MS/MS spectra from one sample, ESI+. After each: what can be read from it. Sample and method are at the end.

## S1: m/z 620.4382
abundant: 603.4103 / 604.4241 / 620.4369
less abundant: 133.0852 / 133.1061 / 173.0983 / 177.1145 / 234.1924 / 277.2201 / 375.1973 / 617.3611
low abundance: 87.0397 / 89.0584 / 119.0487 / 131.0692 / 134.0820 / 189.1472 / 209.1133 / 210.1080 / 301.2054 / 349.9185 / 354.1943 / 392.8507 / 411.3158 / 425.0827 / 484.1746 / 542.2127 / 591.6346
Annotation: Ion formula C32H62NO10+; adduct and structure open. A better scan would help confirm this. RT = 7.4 min

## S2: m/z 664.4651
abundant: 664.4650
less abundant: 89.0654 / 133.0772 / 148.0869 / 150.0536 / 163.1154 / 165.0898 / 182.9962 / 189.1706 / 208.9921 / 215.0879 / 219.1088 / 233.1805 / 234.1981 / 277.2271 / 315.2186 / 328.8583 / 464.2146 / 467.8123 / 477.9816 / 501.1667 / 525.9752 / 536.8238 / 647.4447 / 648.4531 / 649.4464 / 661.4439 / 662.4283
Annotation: Ion formula probably C34H66NO11+. A better scan would help confirm this. RT = 7.4 min

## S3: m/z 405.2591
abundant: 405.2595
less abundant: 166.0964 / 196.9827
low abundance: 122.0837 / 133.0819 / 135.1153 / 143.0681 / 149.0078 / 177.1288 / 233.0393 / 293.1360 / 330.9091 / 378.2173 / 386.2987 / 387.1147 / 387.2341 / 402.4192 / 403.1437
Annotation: Ion formula probably C22H38NaO5+. This ion alone may not settle the call. RT = 7.4 min

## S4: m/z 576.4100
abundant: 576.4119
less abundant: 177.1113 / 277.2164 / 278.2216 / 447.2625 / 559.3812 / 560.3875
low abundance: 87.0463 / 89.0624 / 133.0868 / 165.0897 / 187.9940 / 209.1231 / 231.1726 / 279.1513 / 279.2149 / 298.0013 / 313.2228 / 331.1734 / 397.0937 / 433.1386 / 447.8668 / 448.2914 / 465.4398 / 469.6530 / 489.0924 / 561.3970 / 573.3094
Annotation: Ion formula C30H58NO9+; adduct and structure open. A better scan would help confirm this. RT = 7.4 min

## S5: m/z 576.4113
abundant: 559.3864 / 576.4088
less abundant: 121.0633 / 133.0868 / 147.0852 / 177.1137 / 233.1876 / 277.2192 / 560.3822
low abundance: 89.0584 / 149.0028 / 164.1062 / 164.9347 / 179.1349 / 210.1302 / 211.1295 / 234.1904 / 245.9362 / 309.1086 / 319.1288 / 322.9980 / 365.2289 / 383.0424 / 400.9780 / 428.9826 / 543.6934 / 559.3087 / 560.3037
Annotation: Ion formula C30H58NO9+; adduct and structure open. A better scan would help confirm this. RT = 7.4 min

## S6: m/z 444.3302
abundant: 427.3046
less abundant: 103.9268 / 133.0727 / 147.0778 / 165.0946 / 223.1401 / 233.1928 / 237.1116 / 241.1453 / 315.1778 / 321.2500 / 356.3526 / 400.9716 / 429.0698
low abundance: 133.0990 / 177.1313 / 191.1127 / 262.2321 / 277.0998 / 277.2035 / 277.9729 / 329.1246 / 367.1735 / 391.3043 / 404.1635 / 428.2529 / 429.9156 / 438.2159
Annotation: Ion formula C24H46NO6+; adduct and structure open. Likely class: Benzene and substituted derivatives. A better scan would help confirm this. (p = 0.97). RT = 7.4 min.
Annotated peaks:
- 237.1116 C13H17O4+
- 315.1778 C16H27O6+ loss of C8H19N
- 356.3526 C22H46NO2+ loss of C2O4
- 391.3043 C21H43O6+ loss of C3H3N
- 427.3046 C24H43O6+ loss of NH3

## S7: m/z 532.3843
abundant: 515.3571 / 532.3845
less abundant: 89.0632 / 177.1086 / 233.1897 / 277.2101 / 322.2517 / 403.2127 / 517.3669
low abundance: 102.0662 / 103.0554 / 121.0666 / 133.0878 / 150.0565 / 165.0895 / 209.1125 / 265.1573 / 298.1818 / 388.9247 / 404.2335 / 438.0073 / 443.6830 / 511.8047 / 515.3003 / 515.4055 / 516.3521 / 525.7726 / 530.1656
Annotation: Ion formula C28H54NO8+; adduct and structure open. A better scan would help confirm this. RT = 7.4 min

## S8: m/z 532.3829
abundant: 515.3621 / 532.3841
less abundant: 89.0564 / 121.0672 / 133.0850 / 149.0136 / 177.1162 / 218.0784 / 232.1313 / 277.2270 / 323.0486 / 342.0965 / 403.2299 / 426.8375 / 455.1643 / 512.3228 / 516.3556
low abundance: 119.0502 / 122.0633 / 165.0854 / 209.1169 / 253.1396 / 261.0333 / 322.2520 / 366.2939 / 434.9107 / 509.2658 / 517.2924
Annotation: Ion formula C28H54NO8+; adduct and structure open. A better scan would help confirm this. RT = 7.4 min

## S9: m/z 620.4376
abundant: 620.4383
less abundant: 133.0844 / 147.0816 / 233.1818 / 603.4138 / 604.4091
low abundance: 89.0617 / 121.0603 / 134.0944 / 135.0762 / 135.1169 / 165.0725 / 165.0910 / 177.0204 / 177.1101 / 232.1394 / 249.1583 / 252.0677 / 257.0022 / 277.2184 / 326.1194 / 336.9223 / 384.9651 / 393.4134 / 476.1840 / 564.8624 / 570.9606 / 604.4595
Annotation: Ion formula probably C32H62NO10+. A better scan would help confirm this. RT = 7.4 min

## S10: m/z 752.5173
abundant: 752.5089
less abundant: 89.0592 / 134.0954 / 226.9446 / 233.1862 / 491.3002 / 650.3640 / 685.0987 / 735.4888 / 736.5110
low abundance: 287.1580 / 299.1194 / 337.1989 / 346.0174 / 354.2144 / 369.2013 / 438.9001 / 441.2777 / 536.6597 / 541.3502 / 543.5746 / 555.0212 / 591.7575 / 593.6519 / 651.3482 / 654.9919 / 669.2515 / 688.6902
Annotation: Ion formula probably C38H74NO13+. A better scan would help confirm this. RT = 7.4 min

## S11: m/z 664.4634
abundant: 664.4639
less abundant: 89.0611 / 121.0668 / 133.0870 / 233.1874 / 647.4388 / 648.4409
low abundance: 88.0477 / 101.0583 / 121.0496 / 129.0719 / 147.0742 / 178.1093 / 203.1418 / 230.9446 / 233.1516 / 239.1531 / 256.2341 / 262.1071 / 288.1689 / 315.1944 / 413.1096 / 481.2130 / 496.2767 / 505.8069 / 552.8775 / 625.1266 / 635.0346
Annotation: Ion formula probably C34H66NO11+. A better scan would help confirm this. RT = 7.4 min

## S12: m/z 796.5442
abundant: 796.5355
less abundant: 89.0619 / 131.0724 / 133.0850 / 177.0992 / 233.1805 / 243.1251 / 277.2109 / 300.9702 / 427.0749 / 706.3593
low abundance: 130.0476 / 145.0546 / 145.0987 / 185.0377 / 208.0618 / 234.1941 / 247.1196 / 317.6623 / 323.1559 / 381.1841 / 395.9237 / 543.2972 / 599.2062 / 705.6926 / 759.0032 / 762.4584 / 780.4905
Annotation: Ion formula C40H78NO14+; adduct and structure open. A better scan would help confirm this. RT = 7.4 min

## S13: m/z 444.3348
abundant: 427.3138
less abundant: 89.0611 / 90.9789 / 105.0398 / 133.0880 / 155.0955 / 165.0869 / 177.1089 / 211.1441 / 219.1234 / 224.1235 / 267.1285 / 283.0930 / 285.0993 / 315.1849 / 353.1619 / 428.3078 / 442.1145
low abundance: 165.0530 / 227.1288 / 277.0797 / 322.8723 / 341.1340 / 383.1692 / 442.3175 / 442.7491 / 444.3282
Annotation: Ion formula probably C24H46NO6+. A better scan would help confirm this. RT = 7.4 min

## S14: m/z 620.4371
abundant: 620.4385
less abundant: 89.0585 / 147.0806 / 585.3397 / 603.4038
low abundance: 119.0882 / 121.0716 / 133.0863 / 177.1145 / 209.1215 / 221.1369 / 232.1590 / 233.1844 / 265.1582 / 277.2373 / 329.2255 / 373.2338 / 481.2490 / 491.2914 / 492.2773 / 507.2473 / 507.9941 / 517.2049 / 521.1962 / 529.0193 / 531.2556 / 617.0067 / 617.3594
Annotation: Ion formula probably C32H62NO10+. RT = 7.3 min

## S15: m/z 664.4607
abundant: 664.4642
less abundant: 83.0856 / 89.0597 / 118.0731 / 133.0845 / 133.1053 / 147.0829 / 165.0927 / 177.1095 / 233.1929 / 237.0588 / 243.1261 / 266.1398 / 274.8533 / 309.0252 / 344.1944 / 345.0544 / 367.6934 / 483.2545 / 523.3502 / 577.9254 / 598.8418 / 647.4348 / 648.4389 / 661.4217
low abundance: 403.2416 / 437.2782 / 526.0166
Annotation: Ion formula probably C34H66NO11+. A better scan would help confirm this. RT = 7.4 min

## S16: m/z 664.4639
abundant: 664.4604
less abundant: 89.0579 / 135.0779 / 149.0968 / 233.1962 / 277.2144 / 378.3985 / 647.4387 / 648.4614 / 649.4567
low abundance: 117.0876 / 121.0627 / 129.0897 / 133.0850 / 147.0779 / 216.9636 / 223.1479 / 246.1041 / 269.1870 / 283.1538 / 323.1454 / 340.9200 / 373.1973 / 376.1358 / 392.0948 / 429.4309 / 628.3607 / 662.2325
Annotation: Ion formula probably C34H66NO11+. A better scan would help confirm this. (p = 0.71). RT = 7.4 min.
Annotated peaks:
- 89.0579 C4H9O2+
- 129.0897 C7H13O2+
- 133.0850 C6H13O3+
- 149.0968 C10H13O+
- 223.1479 C17H19+
- 269.1870 C19H25O+
- 277.2144 C18H29O2+
- 283.1538 C15H23O5+
- 323.1454 C17H23O6+
- 429.4309 C27H57O3+
- 647.4387 C34H63O11+ loss of NH3
- 664.4604 C34H66NO11+ (precursor)

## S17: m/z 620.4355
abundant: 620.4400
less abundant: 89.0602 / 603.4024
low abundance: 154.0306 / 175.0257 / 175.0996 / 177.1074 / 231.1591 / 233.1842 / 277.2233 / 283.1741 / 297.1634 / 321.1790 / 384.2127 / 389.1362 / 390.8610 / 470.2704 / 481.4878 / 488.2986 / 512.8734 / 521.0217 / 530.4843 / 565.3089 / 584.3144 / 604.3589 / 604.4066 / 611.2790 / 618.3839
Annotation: Ion formula probably C32H62NO10+. A better scan would help confirm this. RT = 7.4 min

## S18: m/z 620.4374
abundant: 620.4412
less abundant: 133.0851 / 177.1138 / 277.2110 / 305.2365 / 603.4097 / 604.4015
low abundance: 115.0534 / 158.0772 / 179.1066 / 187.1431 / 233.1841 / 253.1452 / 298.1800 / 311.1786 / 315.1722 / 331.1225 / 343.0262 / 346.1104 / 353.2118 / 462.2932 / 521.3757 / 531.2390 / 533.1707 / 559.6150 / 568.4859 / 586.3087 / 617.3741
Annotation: Ion formula probably C32H62NO10+. RT = 7.4 min

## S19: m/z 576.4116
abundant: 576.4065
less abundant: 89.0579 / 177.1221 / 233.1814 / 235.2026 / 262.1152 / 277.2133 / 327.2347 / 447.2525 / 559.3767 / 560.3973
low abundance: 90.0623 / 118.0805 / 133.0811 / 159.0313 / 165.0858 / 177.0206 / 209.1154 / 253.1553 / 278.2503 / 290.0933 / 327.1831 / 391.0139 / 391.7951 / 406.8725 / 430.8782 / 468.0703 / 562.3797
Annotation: Ion formula probably C30H58NO9+. A better scan would help confirm this. RT = 7.4 min

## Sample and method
Organism: Citrus sinensis
Acquired on: maXis 4G
This injection: extract: ethanol (100%); material: leaf
Title: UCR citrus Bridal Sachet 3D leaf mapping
Keywords: citrus, orange, HLB, greening, leaf
Accession: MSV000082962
